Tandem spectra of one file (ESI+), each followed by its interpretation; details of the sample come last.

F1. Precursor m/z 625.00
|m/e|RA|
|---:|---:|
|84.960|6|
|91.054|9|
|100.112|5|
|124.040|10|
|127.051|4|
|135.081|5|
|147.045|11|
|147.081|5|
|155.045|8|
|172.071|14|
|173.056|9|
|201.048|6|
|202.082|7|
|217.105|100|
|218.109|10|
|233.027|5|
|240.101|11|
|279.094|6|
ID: Reads as inorganic or metal-containing ion. This scan alone may not settle the call. (p = 0.78). Observed at 2.5 min.

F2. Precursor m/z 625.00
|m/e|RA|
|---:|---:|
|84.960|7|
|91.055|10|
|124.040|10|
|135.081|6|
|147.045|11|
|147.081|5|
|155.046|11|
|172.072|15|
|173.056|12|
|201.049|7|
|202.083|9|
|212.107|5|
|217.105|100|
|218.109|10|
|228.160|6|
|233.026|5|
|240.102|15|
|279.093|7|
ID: Reads as inorganic or metal-containing ion. This scan alone may not settle the call. (p = 0.78). Observed at 2.5 min.

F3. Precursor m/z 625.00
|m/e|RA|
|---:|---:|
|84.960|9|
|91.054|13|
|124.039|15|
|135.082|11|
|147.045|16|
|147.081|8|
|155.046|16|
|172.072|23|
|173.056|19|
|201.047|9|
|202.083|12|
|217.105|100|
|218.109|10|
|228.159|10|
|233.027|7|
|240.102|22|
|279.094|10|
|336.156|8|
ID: Reads as inorganic or metal-containing ion. This scan alone may not settle the call. (p = 0.78). Observed at 2.5 min.

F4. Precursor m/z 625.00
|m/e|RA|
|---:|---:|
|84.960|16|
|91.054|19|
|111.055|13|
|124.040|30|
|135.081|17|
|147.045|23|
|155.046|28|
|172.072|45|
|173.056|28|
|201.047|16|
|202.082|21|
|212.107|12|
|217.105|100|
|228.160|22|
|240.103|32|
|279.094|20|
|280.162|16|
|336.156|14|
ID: Reads as inorganic or metal-containing ion. This scan alone may not settle the call. (p = 0.78). Observed at 2.5 min.

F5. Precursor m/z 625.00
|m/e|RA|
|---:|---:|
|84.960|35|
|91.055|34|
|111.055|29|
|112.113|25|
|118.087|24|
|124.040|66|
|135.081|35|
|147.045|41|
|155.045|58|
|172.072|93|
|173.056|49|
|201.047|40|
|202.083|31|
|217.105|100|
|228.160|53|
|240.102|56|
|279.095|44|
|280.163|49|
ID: Reads as inorganic or metal-containing ion. This scan alone may not settle the call. (p = 0.78). Observed at 2.5 min.

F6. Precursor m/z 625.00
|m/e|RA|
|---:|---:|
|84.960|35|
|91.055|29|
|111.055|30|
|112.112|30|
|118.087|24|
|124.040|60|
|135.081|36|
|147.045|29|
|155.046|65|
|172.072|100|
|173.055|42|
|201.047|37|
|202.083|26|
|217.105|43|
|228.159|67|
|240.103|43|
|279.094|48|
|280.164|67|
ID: Reads as inorganic or metal-containing ion. This scan alone may not settle the call. (p = 0.78). Observed at 2.5 min.

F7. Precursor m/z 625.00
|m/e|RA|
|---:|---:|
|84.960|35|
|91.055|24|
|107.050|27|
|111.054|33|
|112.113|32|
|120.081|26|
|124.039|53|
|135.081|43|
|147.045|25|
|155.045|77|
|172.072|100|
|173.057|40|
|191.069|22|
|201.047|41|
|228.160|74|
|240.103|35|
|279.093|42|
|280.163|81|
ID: Reads as inorganic or metal-containing ion. This scan alone may not settle the call. (p = 0.78). Observed at 2.5 min.

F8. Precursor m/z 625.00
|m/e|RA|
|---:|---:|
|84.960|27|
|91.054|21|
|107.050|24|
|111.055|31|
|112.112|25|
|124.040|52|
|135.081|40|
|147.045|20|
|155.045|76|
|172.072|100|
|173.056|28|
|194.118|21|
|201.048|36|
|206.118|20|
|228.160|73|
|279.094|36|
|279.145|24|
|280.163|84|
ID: Reads as inorganic or metal-containing ion. This scan alone may not settle the call. (p = 0.78). Observed at 2.5 min.

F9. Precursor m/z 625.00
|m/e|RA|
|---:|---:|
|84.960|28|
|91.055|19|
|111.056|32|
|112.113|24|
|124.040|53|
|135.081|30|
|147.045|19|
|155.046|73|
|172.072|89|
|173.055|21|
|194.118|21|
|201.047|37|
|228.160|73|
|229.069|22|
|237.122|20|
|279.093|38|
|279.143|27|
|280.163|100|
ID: Reads as inorganic or metal-containing ion. This scan alone may not settle the call. (p = 0.78). Observed at 2.5 min.

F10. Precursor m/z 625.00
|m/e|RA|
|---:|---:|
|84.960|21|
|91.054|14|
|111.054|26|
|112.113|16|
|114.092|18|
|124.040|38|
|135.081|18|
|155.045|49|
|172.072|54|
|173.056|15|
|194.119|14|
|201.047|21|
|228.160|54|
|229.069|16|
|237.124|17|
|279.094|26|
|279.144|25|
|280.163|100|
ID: Reads as inorganic or metal-containing ion. This scan alone may not settle the call. (p = 0.78). Observed at 2.5 min.

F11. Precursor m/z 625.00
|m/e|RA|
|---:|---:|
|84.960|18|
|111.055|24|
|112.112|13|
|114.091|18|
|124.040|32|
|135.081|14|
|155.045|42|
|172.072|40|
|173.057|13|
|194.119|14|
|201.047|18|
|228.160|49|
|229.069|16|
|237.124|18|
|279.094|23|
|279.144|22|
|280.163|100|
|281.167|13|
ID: Reads as inorganic or metal-containing ion. This scan alone may not settle the call. (p = 0.78). Observed at 2.5 min.

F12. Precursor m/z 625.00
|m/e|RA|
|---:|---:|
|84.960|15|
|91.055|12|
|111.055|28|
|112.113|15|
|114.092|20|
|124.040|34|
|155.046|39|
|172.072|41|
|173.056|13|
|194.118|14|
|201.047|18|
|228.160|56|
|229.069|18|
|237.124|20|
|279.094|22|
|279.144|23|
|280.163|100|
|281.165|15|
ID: Reads as inorganic or metal-containing ion. This scan alone may not settle the call. (p = 0.78). Observed at 2.5 min.

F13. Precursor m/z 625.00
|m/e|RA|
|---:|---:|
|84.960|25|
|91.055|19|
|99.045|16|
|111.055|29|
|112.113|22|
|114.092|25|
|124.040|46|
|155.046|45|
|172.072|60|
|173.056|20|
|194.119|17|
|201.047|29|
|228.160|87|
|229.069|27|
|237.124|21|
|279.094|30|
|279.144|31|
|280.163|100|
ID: Reads as inorganic or metal-containing ion. This scan alone may not settle the call. (p = 0.78). Observed at 2.5 min.

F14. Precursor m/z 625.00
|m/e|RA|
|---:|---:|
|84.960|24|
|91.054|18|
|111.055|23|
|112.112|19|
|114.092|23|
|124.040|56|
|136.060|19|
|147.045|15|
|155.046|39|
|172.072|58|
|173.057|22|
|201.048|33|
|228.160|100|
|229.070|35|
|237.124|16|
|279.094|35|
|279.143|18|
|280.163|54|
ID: Reads as inorganic or metal-containing ion. This scan alone may not settle the call. (p = 0.78). Observed at 2.5 min.

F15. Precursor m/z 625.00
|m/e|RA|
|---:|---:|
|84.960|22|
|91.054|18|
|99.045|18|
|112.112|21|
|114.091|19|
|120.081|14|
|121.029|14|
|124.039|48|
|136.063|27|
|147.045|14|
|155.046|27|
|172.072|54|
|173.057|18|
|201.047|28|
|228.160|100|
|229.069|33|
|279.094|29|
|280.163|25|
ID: Reads as inorganic or metal-containing ion. This scan alone may not settle the call. (p = 0.78). Observed at 2.5 min.

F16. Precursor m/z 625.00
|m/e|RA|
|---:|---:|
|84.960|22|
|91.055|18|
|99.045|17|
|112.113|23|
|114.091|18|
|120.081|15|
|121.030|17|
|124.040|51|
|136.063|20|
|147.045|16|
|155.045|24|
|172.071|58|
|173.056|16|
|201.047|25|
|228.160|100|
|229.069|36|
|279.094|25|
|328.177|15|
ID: Reads as inorganic or metal-containing ion. This scan alone may not settle the call. (p = 0.78). Observed at 2.5 min.

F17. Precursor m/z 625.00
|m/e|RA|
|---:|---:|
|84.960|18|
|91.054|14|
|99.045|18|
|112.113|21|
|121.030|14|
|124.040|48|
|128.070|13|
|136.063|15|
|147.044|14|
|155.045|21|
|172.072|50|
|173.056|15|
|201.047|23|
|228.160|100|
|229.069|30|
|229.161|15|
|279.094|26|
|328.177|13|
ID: Reads as inorganic or metal-containing ion. This scan alone may not settle the call. (p = 0.78). Observed at 2.5 min.

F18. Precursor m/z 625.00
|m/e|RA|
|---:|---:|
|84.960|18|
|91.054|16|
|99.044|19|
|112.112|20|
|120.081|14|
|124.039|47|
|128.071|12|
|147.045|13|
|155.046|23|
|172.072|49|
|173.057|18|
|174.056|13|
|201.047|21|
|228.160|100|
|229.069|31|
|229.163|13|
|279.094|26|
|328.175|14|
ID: Reads as inorganic or metal-containing ion. This scan alone may not settle the call. (p = 0.78). Observed at 2.5 min.

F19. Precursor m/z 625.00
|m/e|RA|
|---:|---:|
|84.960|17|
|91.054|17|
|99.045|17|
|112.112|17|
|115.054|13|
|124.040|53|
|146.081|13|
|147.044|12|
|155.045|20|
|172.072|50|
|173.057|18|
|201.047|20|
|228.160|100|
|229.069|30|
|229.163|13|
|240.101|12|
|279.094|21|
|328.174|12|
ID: Reads as inorganic or metal-containing ion. This scan alone may not settle the call. (p = 0.78). Observed at 2.5 min.

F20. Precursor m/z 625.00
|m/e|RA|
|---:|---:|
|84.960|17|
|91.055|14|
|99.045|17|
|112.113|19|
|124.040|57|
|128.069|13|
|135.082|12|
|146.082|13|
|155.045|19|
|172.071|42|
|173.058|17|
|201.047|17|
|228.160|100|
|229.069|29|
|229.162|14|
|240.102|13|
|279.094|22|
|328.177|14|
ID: Reads as inorganic or metal-containing ion. This scan alone may not settle the call. (p = 0.78). Observed at 2.6 min.

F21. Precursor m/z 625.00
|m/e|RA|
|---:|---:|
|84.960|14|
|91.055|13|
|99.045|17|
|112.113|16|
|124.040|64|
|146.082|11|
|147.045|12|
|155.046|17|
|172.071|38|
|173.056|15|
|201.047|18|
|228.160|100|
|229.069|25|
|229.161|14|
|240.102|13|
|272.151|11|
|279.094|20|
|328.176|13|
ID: Reads as inorganic or metal-containing ion. This scan alone may not settle the call. (p = 0.78). Observed at 2.6 min.

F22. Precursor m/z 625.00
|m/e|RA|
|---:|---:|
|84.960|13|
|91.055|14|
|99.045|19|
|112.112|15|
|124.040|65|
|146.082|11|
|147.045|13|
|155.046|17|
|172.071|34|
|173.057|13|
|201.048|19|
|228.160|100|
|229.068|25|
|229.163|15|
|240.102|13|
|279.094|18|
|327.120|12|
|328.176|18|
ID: Reads as inorganic or metal-containing ion. This scan alone may not settle the call. (p = 0.78). Observed at 2.6 min.

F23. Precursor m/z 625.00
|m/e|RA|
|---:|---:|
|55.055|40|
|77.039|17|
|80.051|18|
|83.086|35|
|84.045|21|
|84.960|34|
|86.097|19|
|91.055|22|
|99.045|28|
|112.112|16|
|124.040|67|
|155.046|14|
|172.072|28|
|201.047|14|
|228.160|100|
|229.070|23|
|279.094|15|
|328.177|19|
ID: Reads as inorganic or metal-containing ion. This scan alone may not settle the call. (p = 0.78). Observed at 2.6 min.

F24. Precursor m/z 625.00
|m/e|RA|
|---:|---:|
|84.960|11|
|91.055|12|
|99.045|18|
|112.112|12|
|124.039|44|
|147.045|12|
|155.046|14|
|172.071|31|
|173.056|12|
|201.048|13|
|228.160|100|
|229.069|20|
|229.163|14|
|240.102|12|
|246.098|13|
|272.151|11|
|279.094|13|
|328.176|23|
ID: Reads as inorganic or metal-containing ion. This scan alone may not settle the call. (p = 0.78). Observed at 2.6 min.

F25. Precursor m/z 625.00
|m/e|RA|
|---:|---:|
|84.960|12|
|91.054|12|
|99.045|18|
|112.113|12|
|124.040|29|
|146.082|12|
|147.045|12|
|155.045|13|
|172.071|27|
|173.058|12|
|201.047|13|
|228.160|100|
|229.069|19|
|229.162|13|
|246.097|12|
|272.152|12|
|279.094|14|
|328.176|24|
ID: Reads as inorganic or metal-containing ion. This scan alone may not settle the call. (p = 0.78). Observed at 2.6 min.

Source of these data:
Source given for the study: cover crops
Setting: hydroponic
Method: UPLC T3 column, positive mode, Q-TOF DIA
Material: root exudate
Project: CoverCrop RootExudates LCMS/MS DIA
Tags: cover crops, root exudates
